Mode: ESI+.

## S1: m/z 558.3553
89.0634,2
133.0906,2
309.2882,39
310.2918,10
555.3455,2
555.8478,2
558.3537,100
Ion formula probably C27H54NNaO7P+. The call may need more than this one scan. RT 524 s.

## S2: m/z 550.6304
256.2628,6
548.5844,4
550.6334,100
Composition C38H80N+; not identified further. This scan alone may not settle the call. RT 777 s.

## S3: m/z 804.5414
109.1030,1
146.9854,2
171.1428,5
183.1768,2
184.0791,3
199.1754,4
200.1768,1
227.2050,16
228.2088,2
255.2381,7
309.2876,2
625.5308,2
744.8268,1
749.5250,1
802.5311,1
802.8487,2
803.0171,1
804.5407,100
Low-mass fragments fit 109.1030 C8H13+. No formula scored well. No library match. RT 676 s.

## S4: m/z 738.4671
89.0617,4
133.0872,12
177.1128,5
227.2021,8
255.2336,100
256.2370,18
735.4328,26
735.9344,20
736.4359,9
Ion formula probably C36H68NO14+. Another ion of the same compound would help confirm this. (p = 0.50). RT 453 s.

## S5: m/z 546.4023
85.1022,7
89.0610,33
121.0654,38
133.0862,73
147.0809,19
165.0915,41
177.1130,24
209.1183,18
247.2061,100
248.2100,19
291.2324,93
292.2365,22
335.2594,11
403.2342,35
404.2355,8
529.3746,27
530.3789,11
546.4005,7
Precursor loses NH3 to 529.3746. Tentatively CCCCCCCCCc1ccc(OCCOCCOCCOCCOCCOCCOCCO)cc1 or a related isomer (C29H52O8, [M+NH4]+). (p = 0.51). RT 459 s.
Possible structures for C29H52O8 [M+NH4]+ (probability): CCCCCCCCCc1ccc(OCCOCCOCCOCCOCCOCCOCCO)cc1, p=0.21; CCCCCCC(C)(C)c1ccc(OCCOCCOCCOCCOCCOCCOCCO)cc1, p=0.17; not listed, p=0.62

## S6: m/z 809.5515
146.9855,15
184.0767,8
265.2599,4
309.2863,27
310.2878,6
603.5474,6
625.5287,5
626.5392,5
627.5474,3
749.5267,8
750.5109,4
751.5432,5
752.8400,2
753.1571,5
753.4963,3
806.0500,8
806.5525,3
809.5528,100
Precursor loses C4H8 to 753.4963, C2H4O2 to 749.5267. No formula scored well. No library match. RT 700 s.

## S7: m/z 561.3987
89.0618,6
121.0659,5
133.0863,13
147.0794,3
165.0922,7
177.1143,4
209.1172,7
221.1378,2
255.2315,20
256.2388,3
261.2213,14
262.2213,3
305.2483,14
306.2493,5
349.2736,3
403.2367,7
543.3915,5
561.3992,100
Precursor loses H2O to 543.3915. Tentatively Octaethylene glycol monododecyl ether, CCCCCCCCCCCCOCCOCCOCCOCCOCCOCCOCCOCCO or a related isomer (C28H58O9, [M+Na]+). Another ion of the same compound would help confirm this. (p = 0.54). RT 472 s.

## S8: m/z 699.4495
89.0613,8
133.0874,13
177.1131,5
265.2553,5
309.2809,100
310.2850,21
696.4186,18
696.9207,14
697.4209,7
Low-mass fragments fit 89.0613 C4H9O2+. Tentative formulas, best first: C41H63O9+, score 0.18. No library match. RT 496 s.

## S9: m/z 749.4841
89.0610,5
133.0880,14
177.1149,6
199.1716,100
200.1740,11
Low-mass fragments fit 89.0610 C4H9O2+. No formula scored well. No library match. RT 390 s.

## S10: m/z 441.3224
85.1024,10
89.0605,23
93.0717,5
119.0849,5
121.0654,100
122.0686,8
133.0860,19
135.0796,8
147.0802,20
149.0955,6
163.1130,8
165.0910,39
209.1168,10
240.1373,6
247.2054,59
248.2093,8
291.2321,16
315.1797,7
Assigned ions: 247.2054 C17H27O+, 121.0654 C8H9O+. Tentatively CCCCCCCCCc1ccc(OCCOCCOCCOCCOCCO)cc1 or a related isomer (C25H44O6, [M+H]+). (p = 0.52). RT 463 s.
Possible structures for C25H44O6 [M+H]+ (probability): CCCCCCCCCc1ccc(OCCOCCOCCOCCOCCO)cc1, p=0.21; CCCCCCC(C)(C)c1ccc(OCCOCCOCCOCCOCCO)cc1, p=0.09; CCC(C)CCC(CC)c1ccc(OCCOCCOCCOCCOCCO)cc1, p=0.04; not listed, p=0.66

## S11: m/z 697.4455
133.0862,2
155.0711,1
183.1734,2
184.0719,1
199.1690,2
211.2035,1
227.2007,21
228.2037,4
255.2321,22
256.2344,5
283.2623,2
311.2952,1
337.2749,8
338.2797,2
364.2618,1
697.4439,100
Tentative formulas, best first: C38H66O9P+, score 0.22. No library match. RT 608 s.

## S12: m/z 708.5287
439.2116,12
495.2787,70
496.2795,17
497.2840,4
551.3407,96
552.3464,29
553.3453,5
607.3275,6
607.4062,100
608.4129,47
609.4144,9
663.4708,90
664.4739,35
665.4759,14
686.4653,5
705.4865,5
Precursor loses C2H7N to 663.4708. Tentative formulas, best first: C37H74NO11+, score 0.12. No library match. RT 709 s.

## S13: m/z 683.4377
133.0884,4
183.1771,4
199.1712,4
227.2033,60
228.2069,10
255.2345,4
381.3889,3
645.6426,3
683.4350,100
Tentative formulas, best first: C37H63O11+, score 0.29. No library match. RT 579 s.

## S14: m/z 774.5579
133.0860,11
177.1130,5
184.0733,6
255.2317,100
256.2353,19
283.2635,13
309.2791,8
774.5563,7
Likely formula C38H76O14 ([M+NH4]+, ion C38H80NO14+). This scan alone may not settle the call. (p = 0.71). RT 488 s.
Possible structures for C38H76O14 [M+NH4]+ (probability): CCCCCCCCCCCCCC(=O)OCCOCCOCCOCCOCCOCCOCCOCCOCCOCCOCCOCCO, p=0.44; not listed, p=0.56

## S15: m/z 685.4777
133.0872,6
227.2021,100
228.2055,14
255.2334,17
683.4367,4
[M+H]+ of C34H68O13; probably CCCCCCCCCCCC(=O)OCCOCCOCCOCCOCCOCCOCCOCCOCCOCCOCCO or a near isomer. (p = 0.72). RT 450 s.
Possible structures for C34H68O13 [M+H]+ (probability): CCCCCCCCCCCC(=O)OCCOCCOCCOCCOCCOCCOCCOCCOCCOCCOCCO, p=0.72; not listed, p=0.28

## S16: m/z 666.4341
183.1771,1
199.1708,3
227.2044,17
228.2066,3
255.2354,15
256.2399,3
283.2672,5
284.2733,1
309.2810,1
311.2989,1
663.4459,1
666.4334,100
Ion formula probably C29H64NO15+. The call may need more than this one scan. RT 627 s.

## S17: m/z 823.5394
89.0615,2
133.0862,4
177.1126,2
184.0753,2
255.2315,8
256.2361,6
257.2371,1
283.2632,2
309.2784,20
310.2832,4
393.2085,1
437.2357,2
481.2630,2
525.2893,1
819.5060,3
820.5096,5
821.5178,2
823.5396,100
Tentatively CCCCCCCCCCCCCC(=O)OCCOCCOCCOCCOCCOCCOCCOCCOCCOCCOCCOCCOCCO or a related isomer (C40H80O15, [M+Na]+). Another ion of the same compound would help confirm this. (p = 0.67). RT 488 s.

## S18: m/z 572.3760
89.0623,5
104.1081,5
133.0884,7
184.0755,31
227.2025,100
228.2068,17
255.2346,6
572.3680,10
Lipid LPC 22:4 (C30H54NO7P, [M+H]+); chains and positions are not fixed. This scan alone may not settle the call. (p = 0.93). RT 440 s.

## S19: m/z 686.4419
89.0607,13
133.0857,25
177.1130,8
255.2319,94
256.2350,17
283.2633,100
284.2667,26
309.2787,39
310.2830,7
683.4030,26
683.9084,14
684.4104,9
Low-mass fragments fit 89.0607 C4H9O2+. Tentative formulas, best first: C36H65NO9P+, score 0.11. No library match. RT 489 s.

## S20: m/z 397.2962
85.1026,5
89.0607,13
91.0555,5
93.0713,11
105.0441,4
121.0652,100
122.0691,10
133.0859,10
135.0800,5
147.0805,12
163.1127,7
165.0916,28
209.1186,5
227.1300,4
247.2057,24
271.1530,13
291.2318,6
Low-mass fragments fit 93.0713 C7H9+, 89.0607 C4H9O2+, 85.1026 C6H13+. Tentative formulas, best first: C23H41O5+, score 0.74. If right, neutral C23H40O5, [M+H]+. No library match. RT 462 s.

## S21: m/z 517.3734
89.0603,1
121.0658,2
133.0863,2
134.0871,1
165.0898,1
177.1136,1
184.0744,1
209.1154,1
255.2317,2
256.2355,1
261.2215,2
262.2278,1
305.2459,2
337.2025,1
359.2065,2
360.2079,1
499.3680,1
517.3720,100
Precursor loses H2O to 499.3680. Low-mass fragments fit 89.0603 C4H9O2+. Possible markers: 89.0603 (polyethylene glycol unit). No formula scored well. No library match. RT 472 s.

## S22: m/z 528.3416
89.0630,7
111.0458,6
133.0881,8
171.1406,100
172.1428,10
Assigned ions: 171.1406 C10H19O2+, 111.0458 C6H7O2+. Tentatively CCCCCCCC(=O)OCCOCCOCCOCCOCCOCCOCCOCC(=O)O (C24H46O11, [M+NH4]+). Class: Carboxylic acids and derivatives. (p = 0.61). RT 371 s.
Possible structures for C24H46O11 [M+NH4]+ (probability): CCCCCCCC(=O)OCCOCCOCCOCCOCCOCCOCCOCC(=O)O, p=0.61; CCCCC(CC)C(=O)OCCOCCOCCOCCOCCOCCOCCOCC(=O)O, p=0.06; not listed, p=0.33

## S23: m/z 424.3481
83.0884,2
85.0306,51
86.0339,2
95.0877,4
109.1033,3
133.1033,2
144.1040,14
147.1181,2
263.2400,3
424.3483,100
Composition C25H46NO4+; not identified further. Class: Fatty Acyls. This scan alone may not settle the call. (p = 0.91). RT 430 s.

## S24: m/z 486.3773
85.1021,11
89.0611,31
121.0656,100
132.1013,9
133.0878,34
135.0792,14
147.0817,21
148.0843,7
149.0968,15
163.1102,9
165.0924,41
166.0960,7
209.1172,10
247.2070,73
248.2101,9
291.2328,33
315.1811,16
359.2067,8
Likely formula C27H48O6 ([M+NH4]+, ion C27H52NO6+). (p = 0.86). RT 467 s.

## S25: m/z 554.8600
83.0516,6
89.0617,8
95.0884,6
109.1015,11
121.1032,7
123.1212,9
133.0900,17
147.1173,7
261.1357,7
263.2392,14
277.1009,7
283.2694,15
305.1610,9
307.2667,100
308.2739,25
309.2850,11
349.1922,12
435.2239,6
Low-mass fragments fit 121.1032 C9H13+, 89.0617 C4H9O2+. No formula scored well. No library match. RT 503 s.

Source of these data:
Source given for the study: food metagenome
Instrument: maXis
Extract: ethanol
Method: C18 RP-UHPLC, positive polarity, Bruker maXis Impact
Study: GFOP - Food - Plate5 meat
Tags: Global FoodOmics, food, metabolome, meat, raw, microbiome
